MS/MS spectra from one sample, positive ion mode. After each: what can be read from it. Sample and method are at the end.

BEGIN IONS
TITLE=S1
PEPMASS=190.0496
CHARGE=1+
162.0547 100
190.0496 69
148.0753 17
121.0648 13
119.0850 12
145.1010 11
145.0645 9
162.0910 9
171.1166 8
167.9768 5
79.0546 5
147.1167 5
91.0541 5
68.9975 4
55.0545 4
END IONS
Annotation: Tentatively Kynurenic acid, O=C(O)c1cc(=O)c2ccccc2[nH]1 (C10H7NO3, [M+H]+). tR 185 s.
Ranked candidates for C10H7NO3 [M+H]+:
- Kynurenic acid, O=C(O)c1cc(=O)c2ccccc2[nH]1 (51%)
- 8-hydroxy-2-quinolinecarboxylic acid, O=C(O)c1ccc2cccc(O)c2n1 (7%)
- not listed (42%)
Peak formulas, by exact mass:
- 68.9975 = C3HO2+
- 91.0541 = C7H7+ (loss of C3HNO3)
- 162.0547 = C9H8NO2+ (loss of CO)
- 190.0496 = precursor

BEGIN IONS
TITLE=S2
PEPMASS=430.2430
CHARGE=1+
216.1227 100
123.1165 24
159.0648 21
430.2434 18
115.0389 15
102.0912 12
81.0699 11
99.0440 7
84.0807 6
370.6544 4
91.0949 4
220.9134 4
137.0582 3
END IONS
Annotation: [M+H]+ of C21H35NO8, probably COC(=O)CCC(=O)OCCN1C(C)(C)CC(OC(=O)CCC(=O)OC)CC1(C)C. tR 186 s.
Ranked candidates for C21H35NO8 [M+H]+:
- COC(=O)CCC(=O)OCCN1C(C)(C)CC(OC(=O)CCC(=O)OC)CC1(C)C (77%)
- not listed (23%)
Peak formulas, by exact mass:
- 81.0699 = C6H9+
- 84.0807 = C5H10N+ tetrahydropyridinium (piperidine type)
- 99.0440 = C5H7O2+
- 102.0912 = C5H12NO+
- 115.0389 = C5H7O3+ (piece *C(=O)CCC(=O)OC)
- 123.1165 = C9H15+
- 159.0648 = C7H11O4+ (piece *CCOC(=O)CCC(=O)OC)
- 216.1227 = C10H18NO4+
- 430.2434 = precursor

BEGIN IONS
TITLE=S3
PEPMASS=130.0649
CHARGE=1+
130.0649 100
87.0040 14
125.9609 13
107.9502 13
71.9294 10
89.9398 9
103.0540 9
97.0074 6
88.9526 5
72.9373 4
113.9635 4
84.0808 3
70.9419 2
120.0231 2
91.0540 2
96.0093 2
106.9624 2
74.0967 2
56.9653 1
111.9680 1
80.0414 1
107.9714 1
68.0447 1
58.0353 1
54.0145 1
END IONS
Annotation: Tentative composition C9H8N+. tR 187 s.

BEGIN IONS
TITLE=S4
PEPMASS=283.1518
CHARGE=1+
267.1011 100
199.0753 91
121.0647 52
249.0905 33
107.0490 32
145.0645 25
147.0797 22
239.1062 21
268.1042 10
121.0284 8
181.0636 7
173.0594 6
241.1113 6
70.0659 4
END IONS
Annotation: Small ions: 107.0490 C7H7O+. No confident formula. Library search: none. tR 187 s.

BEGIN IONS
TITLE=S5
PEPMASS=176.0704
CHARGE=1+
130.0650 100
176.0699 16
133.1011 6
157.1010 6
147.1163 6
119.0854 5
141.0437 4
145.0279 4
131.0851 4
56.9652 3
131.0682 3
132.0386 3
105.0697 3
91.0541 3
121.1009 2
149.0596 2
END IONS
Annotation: [M+H]+ of C10H9NO2, probably Indole-3-acetic acid, O=C(O)Cc1c[nH]c2ccccc12. tR 188 s.
Ranked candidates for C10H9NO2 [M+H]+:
- Indole-3-acetic acid, O=C(O)Cc1c[nH]c2ccccc12 (74%)
- not listed (26%)
Peak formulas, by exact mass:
- 130.0650 = C9H8N+ indolylmethyl (quinolinium)
- 176.0699 = precursor

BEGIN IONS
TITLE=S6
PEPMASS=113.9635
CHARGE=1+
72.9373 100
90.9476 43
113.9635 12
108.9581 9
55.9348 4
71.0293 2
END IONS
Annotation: Likely iron adduct ion: FeC2H4NO+. tR 191 s.

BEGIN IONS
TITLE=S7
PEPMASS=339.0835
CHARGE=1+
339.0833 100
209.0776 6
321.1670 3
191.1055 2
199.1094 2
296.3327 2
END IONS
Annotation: Tentative composition C17H16NaO6+. tR 191 s.

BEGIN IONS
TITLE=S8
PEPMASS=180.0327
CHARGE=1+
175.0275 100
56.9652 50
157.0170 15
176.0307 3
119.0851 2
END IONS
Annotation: Likely calcium adduct ion: CaC7H10NO2+. tR 193 s.

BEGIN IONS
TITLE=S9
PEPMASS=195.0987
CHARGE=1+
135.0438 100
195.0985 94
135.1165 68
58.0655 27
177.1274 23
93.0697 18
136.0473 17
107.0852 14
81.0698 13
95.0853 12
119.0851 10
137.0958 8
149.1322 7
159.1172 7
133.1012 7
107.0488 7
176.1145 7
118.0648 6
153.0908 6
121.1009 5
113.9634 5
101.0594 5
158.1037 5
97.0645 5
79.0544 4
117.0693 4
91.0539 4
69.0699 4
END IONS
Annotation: Small ions: 153.0908 C9H13O2+, 118.0648 C8H8N+, 95.0853 C7H11+, 81.0698 C6H9+, 58.0655 C3H8N+. No confident formula. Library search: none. tR 193 s.

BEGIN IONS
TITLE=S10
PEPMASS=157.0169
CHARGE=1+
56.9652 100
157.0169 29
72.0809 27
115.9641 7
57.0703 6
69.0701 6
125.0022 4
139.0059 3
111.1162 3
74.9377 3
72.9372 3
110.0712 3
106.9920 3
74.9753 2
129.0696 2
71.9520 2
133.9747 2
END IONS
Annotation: Likely inorganic or metal-containing ion. tR 194 s.

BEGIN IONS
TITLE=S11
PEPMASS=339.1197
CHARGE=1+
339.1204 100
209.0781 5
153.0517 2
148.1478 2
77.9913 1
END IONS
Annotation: Tentative composition C18H20NaO5+. This scan alone may not settle the call. tR 194 s.
Peak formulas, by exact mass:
- 153.0517 = C6H10NaO3+
- 209.0781 = C9H14NaO4+
- 339.1204 = precursor

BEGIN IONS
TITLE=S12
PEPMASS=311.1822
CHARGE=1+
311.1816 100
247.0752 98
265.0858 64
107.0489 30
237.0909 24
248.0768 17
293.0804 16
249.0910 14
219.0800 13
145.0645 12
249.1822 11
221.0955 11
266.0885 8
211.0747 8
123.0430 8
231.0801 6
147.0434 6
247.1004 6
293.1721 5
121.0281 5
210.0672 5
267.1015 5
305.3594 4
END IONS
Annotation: Tentative composition C15H28NaO5+. This scan alone may not settle the call. Some main peaks are unassigned, so the spectrum may be mixed. tR 194 s.

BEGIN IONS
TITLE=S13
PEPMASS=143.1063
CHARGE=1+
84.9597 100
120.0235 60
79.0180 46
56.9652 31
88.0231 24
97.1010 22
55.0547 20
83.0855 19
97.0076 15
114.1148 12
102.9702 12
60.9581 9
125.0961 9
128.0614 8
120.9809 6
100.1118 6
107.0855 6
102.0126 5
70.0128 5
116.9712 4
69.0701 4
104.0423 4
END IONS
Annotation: Ion C8H15O2+, likely [M+H]+ of C8H14O2; structure open. Some main peaks are unassigned, so the spectrum may be mixed. tR 194 s.

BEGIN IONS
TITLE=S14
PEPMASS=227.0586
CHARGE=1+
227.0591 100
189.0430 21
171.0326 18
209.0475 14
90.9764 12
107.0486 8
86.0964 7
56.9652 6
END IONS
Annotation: Likely metal adduct ion. This scan alone may not settle the call. tR 195 s.

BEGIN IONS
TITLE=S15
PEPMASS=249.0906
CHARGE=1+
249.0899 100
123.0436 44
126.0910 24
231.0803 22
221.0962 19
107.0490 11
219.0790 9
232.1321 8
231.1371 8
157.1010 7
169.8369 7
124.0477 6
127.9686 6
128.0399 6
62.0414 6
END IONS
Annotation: Ion C17H13O2+, likely [M+H]+ of C17H12O2; structure open. This scan alone may not settle the call. tR 199 s.
Ranked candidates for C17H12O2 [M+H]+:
- 2,2'-spirobi[3H-indene]-1,1'-dione, O=C1c2ccccc2CC12Cc1ccccc1C2=O (24%)
- 5-phenyl-3-(phenylmethylene)furan-2(3H)-one, O=C1OC(c2ccccc2)=CC1=Cc1ccccc1 (12%)
- 3'-methylidenespiro[fluorene-9,5'-oxolane]-2'-one, C=C1CC2(OC1=O)c1ccccc1-c1ccccc12 (5%)
- not listed (59%)
Peak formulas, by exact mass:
- 107.0490 = C7H7O+
- 123.0436 = C7H7O2+
- 221.0962 = C16H13O+ (loss of CO)
- 231.0803 = C17H11O+ (loss of H2O)
- 249.0899 = precursor

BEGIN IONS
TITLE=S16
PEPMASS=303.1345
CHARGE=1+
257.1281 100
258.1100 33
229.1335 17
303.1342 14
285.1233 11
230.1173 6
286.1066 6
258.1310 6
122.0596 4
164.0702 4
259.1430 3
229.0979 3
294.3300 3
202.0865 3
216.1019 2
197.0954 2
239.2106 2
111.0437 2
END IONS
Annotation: Ion C16H19N2O4+, likely [M+H]+ of C16H18N2O4; structure open. tR 200 s.
Ranked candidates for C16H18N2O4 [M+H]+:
- C=CC1=C(C)C(=CC2=C(C)C(CCC(=O)O)C(=O)N2)NC1=O (10%)
- CCC1=C(C)C(=O)NC1=CC1=NC(=O)C(CCC(=O)O)=C1C (in silico) (7%)
- not listed (83%)
Peak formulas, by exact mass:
- 122.0596 = C7H8NO+
- 229.1335 = C14H17N2O+ (loss of C2H2O3)
- 230.1173 = C14H16NO2+ (loss of C2H3NO2)
- 257.1281 = C15H17N2O2+ (loss of CH2O2)
- 285.1233 = C16H17N2O3+ (loss of H2O)
- 286.1066 = C16H16NO4+ (loss of NH3)
- 303.1342 = precursor

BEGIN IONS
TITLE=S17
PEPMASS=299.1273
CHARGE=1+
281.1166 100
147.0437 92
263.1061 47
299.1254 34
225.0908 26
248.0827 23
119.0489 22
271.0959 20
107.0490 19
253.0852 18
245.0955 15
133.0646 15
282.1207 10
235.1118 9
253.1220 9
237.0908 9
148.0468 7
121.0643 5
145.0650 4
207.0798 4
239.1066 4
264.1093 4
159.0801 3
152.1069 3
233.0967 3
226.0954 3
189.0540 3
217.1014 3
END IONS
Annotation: [M+H]+ of C18H18O4, probably Enterolactone, O=C1OCC(Cc2cccc(O)c2)C1Cc1cccc(O)c1. tR 201 s.
Ranked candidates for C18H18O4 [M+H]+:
- Enterolactone, O=C1OCC(Cc2cccc(O)c2)C1Cc1cccc(O)c1 (74%)
- not listed (26%)
Peak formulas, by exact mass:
- 107.0490 = C7H7O+ (piece *Cc1cccc(O)c1)
- 119.0489 = C8H7O+
- 121.0643 = C8H9O+
- 133.0646 = C9H9O+
- 145.0650 = C10H9O+
- 147.0437 = C9H7O2+
- 207.0798 = C15H11O+ (loss of C3H8O3)
- 225.0908 = C15H13O2+ (loss of C3H6O2)
- 235.1118 = C17H15O+ (loss of CH2O2 + H2O)
- 237.0908 = C16H13O2+ (loss of C2H6O2)
- 239.1066 = C16H15O2+ (loss of C2H4O2)
- 245.0955 = C18H13O+ (loss of 3 H2O)
- 248.0827 = C17H12O2+•
- 253.0852 = C16H13O3+ (loss of C2H6O)
- 253.1220 = C17H17O2+ (loss of CH2O2)
- 263.1061 = C18H15O2+ (loss of 2 H2O)
- 271.0959 = C16H15O4+ (loss of C2H4)
- 281.1166 = C18H17O3+ (loss of H2O)
- 299.1254 = precursor

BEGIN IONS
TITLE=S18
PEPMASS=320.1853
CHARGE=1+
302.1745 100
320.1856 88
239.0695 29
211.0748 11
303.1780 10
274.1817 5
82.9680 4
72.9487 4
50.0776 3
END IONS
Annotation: Ion C18H26NO4+, likely [M+H]+ of C18H25NO4; structure open. tR 201 s.
Peak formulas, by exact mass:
- 302.1745 = C18H24NO3+ (loss of H2O)
- 320.1856 = precursor

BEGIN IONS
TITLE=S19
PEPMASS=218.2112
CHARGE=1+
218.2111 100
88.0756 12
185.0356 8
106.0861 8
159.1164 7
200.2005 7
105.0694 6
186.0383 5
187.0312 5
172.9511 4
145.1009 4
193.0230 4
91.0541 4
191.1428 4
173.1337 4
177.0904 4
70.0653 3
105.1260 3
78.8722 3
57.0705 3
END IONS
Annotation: The ion is C12H28NO2+. tR 201 s.

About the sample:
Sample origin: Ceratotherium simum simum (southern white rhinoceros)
MS platform: Q Exactive
Study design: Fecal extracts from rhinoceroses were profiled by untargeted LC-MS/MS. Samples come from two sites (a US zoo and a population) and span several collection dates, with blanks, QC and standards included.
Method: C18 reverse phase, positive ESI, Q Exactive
Material: feces
Extract: methanol-water (1:1)
Latitude and longitude as deposited: 32.88 N, 117.23 W
Health: healthy
Setting: zoo
Sex: female
Data set: SD Zoo - Rhino fecal samples 2019
